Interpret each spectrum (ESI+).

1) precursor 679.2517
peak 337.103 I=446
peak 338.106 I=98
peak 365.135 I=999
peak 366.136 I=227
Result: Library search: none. Tentative formulas, best first: C40H39O10+ 0.13. Elutes at 332 s.

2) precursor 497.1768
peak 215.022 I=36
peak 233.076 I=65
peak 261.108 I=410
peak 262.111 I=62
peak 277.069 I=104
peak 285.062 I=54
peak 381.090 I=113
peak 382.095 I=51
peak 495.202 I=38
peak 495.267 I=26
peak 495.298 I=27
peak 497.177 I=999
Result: Likely formula C25H30O9 ([M+Na]+, ion C25H30NaO9+). Class: Benzene and substituted derivatives. This scan alone may not settle the call. Elutes at 333 s.
Peak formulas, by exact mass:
497.177: precursor
285.062: C12H13O8+
261.108: C13H18NaO4+

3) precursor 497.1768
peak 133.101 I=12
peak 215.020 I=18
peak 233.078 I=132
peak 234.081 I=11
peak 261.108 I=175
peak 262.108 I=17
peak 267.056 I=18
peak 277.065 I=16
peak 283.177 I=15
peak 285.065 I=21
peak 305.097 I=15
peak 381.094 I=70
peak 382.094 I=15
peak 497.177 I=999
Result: Likely formula C25H30O9 ([M+Na]+, ion C25H30NaO9+). Class: Benzene and substituted derivatives. This scan alone may not settle the call. Elutes at 336 s.
Peak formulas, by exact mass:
497.177: precursor
381.094: C19H18NaO7+
305.097: C14H18NaO6+
261.108: C13H18NaO4+
233.078: C11H14NaO4+
215.020: C8H7O7+

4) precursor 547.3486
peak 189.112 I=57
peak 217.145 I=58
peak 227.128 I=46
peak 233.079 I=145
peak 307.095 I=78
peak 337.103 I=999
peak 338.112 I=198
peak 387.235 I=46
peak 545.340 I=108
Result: Tentative composition C28H51O10+. This scan alone may not settle the call. Some main peaks are unassigned, so the spectrum may be mixed. Elutes at 339 s.

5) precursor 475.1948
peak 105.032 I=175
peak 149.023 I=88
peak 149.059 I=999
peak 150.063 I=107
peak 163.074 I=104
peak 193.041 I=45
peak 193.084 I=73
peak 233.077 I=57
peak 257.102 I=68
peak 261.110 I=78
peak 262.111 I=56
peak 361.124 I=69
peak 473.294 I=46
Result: Likely formula C25H30O9 ([M+H]+, ion C25H31O9+). Class: Benzene and substituted derivatives. This ion alone may not settle the call. Elutes at 340 s.
Peak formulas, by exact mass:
261.110: C15H17O4+
257.102: C12H17O6+
163.074: C10H11O2+
149.059: C9H9O2+
149.023: C8H5O3+
105.032: C7H5O+

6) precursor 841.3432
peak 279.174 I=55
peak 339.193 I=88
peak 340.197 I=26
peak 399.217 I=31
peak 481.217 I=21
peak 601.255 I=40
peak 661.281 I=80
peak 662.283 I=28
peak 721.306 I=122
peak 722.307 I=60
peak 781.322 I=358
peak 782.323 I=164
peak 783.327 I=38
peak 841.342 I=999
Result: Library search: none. No confident formula. Neutral losses: C2H4O2 to 781.322, C6H12O6 to 661.281. Elutes at 341 s.

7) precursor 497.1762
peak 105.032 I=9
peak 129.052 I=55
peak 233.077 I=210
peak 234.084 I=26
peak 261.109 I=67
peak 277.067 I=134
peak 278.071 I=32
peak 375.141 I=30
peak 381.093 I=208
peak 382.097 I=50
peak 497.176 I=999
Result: Likely formula C25H30O9 ([M+Na]+, ion C25H30NaO9+). Class: Benzene and substituted derivatives. Elutes at 341 s.
Peak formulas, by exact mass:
497.176: precursor
381.093: C19H18NaO7+
277.067: C12H14NaO6+
261.109: C13H18NaO4+
233.077: C11H14NaO4+
129.052: C4H10NaO3+

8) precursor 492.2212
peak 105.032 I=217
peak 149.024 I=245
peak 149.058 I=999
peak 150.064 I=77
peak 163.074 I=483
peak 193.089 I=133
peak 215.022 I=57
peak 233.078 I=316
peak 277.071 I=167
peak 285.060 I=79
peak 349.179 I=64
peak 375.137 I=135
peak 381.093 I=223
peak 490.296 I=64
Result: Likely formula C25H30O9 ([M+NH4]+, ion C25H34NO9+). Class: Benzene and substituted derivatives. This ion alone may not settle the call. Elutes at 342 s.
Peak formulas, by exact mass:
349.179: C23H25O3+
285.060: C12H13O8+
277.071: C14H13O6+
163.074: C10H11O2+
149.058: C9H9O2+
149.024: C8H5O3+
105.032: C7H5O+

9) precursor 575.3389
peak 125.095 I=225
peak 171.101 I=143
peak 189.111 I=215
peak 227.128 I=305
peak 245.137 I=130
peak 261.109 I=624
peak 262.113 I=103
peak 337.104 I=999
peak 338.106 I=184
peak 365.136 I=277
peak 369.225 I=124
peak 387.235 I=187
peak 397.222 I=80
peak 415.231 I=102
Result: Tentative composition C29H51O11+. Some main peaks are unassigned, so the spectrum may be mixed. Elutes at 345 s.

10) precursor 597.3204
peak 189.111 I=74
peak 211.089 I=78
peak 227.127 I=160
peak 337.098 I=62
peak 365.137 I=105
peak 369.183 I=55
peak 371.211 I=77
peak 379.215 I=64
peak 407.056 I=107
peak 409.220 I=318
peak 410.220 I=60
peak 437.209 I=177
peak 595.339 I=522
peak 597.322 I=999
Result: Composition C29H50NaO11+; not identified further. This scan alone may not settle the call. Elutes at 345 s.

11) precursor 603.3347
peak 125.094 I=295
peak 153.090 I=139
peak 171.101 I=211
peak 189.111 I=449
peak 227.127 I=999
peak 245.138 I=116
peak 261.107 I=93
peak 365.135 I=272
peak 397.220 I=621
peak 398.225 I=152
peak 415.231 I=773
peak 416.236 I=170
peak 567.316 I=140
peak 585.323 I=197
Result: Tentative composition C30H51O12+. Elutes at 348 s.
Peak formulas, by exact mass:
585.323: C30H49O11+ loss of H2O
567.316: C30H47O10+ loss of 2 H2O
415.231: C21H35O8+
397.220: C21H33O7+
245.138: C12H21O5+
227.127: C12H19O4+
189.111: C9H17O4+
171.101: C9H15O3+
153.090: C9H13O2+

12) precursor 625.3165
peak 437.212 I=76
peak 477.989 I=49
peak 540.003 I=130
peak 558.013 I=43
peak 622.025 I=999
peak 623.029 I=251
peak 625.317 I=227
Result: Tentative composition C30H50NaO12+. This scan alone may not settle the call. Some main peaks are unassigned, so the spectrum may be mixed. Elutes at 348 s.

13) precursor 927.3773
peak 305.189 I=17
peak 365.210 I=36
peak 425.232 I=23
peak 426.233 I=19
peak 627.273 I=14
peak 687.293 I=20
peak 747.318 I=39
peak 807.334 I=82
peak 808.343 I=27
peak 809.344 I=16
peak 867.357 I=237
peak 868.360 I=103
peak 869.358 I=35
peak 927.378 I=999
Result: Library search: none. No confident formula. Neutral losses: C2H4O2 to 867.357, C6H12O6 to 747.318. Elutes at 353 s.

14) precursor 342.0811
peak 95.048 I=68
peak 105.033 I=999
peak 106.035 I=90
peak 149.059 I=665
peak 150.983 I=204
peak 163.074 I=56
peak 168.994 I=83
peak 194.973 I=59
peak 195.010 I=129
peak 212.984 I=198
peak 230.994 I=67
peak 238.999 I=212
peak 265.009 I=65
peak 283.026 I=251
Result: Probably not a sample metabolite as such: calcium adduct ion, CaC17H19N2OCl+. Elutes at 360 s.

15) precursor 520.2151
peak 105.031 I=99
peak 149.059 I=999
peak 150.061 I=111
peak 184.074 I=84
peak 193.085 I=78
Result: Likely formula C26H30O10 ([M+NH4]+, ion C26H34NO10+). Class: Benzene and substituted derivatives. This scan alone may not settle the call. Elutes at 371 s.
Peak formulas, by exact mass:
193.085: C11H13O3+
149.059: C9H9O2+
Ranked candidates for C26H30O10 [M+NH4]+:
O=C(CCC(=O)OCCOCCOC(=O)c1ccccc1)OCCOCCOC(=O)c1ccccc1 (in silico): 21%
something else: 79%

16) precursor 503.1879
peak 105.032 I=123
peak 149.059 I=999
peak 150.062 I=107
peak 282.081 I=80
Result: Likely formula C26H30O10 ([M+H]+, ion C26H31O10+). This scan alone may not settle the call. Elutes at 372 s.
Peak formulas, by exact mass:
149.059: C9H9O2+
105.032: C7H5O+
Ranked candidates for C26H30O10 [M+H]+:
O=C(CCC(=O)OCCOCCOC(=O)c1ccccc1)OCCOCCOC(=O)c1ccccc1 (in silico): 20%
something else: 80%

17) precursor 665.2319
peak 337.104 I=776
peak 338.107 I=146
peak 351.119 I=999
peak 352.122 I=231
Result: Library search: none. Tentative formulas, best first: C28H41O18+ 0.31. Elutes at 381 s.

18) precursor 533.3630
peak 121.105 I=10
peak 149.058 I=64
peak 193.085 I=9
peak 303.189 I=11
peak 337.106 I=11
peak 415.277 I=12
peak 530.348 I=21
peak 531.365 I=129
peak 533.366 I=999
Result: Tentative composition C26H54NaO9+. This ion alone may not settle the call. Elutes at 383 s.

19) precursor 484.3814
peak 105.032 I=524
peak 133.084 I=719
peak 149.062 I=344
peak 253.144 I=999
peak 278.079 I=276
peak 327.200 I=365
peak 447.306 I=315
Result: Tentative composition C24H54NO8+. This scan alone may not settle the call. Elutes at 384 s.

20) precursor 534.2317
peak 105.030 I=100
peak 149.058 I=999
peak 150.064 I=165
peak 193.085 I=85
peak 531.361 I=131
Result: Likely formula C27H32O10 ([M+NH4]+, ion C27H36NO10+). Class: Benzene and substituted derivatives. This scan alone may not settle the call. Elutes at 388 s.
Peak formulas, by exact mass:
193.085: C11H13O3+
149.058: C9H9O2+
Ranked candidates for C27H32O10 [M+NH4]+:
O=C(CCCC(=O)OCCOCCOC(=O)c1ccccc1)OCCOCCOC(=O)c1ccccc1 (in silico): 16%
something else: 84%

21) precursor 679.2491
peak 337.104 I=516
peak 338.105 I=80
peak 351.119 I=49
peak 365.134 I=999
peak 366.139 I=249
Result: Tentative composition C38H40NaO10+. This ion alone may not settle the call. Elutes at 389 s.

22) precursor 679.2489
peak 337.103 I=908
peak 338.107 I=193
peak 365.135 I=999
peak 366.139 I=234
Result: Tentative composition C38H40NaO10+. This ion alone may not settle the call. Elutes at 391 s.

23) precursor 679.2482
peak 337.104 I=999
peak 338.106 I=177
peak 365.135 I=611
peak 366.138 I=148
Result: Tentative composition C38H40NaO10+. This ion alone may not settle the call. Elutes at 392 s.

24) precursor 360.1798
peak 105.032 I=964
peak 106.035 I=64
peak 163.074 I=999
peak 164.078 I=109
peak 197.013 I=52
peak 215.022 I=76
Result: Tentatively Di(propylene glycol) dibenzoate, CC(COCC(C)OC(=O)c1ccccc1)OC(=O)c1ccccc1 (C20H22O5, [M+NH4]+). Class: Benzene and substituted derivatives. Elutes at 396 s.
Peak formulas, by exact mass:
163.074: C10H11O2+
105.032: C7H5O+
Ranked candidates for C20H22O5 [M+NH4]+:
Di(propylene glycol) dibenzoate, CC(COCC(C)OC(=O)c1ccccc1)OC(=O)c1ccccc1: 62%
2-(2-benzoyloxypropoxy)propyl benzoate, CC(COC(=O)c1ccccc1)OCC(C)OC(=O)c1ccccc1: 14%
2-(1-benzoyloxypropan-2-yloxy)propyl benzoate, CC(COC(=O)c1ccccc1)OC(C)COC(=O)c1ccccc1: 6%
3-(3-benzoyloxypropoxy)propyl benzoate, O=C(OCCCOCCCOC(=O)c1ccccc1)c1ccccc1: 4%
something else: 14%

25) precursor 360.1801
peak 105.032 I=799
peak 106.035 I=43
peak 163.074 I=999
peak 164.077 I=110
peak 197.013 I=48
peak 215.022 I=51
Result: Tentatively Di(propylene glycol) dibenzoate, CC(COCC(C)OC(=O)c1ccccc1)OC(=O)c1ccccc1 (C20H22O5, [M+NH4]+). Class: Benzene and substituted derivatives. Elutes at 398 s.
Peak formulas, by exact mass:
163.074: C10H11O2+
105.032: C7H5O+
Ranked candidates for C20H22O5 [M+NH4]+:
Di(propylene glycol) dibenzoate, CC(COCC(C)OC(=O)c1ccccc1)OC(=O)c1ccccc1: 63%
2-(2-benzoyloxypropoxy)propyl benzoate, CC(COC(=O)c1ccccc1)OCC(C)OC(=O)c1ccccc1: 14%
2-(1-benzoyloxypropan-2-yloxy)propyl benzoate, CC(COC(=O)c1ccccc1)OC(C)COC(=O)c1ccccc1: 6%
3-(3-benzoyloxypropoxy)propyl benzoate, O=C(OCCCOCCCOC(=O)c1ccccc1)c1ccccc1: 4%
something else: 13%

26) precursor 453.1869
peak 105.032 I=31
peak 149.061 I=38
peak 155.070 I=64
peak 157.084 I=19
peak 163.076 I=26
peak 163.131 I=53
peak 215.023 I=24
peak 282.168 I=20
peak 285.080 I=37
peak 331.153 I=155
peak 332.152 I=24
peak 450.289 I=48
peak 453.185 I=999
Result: Tentative composition C24H30NaO7+. Elutes at 401 s.
Peak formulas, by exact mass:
453.185: precursor
163.076: C10H11O2+
157.084: C6H14NaO3+
149.061: C9H9O2+
Ranked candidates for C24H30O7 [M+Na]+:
CC(COCCOCCOCC(C)OC(=O)c1ccccc1)OC(=O)c1ccccc1: 26%
O=C(OCCCOCCOCCOCCCOC(=O)c1ccccc1)c1ccccc1 (in silico): 3%
something else: 71%

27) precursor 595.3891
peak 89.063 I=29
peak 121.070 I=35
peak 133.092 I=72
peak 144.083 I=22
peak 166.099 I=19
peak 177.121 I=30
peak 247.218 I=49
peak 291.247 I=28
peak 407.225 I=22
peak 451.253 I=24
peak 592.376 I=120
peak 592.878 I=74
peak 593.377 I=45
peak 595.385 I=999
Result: Tentative composition C31H56NaO9+. This scan alone may not settle the call. Elutes at 419 s.

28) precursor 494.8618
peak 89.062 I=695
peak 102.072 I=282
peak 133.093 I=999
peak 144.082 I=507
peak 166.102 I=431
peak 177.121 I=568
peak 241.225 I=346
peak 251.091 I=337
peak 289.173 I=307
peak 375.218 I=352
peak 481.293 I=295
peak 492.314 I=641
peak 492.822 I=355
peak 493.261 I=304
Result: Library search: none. No confident formula. Elutes at 435 s.

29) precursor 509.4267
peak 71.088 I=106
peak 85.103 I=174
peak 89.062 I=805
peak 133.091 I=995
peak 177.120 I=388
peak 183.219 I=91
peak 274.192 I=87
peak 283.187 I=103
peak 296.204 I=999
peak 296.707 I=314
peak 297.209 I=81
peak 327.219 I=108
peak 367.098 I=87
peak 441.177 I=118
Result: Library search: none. No confident formula. Fragments with one fitting formula: 85.103 C6H13+. Elutes at 448 s.

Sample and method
Source: Homo sapiens
Mass spectrometer: maXis
Preparation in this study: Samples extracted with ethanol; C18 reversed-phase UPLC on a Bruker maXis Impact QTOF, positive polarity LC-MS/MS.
Clinical group: healthy late preterm infant
Method: C18 RP-UPLC maXis Impact positive mode
Material: skin swab
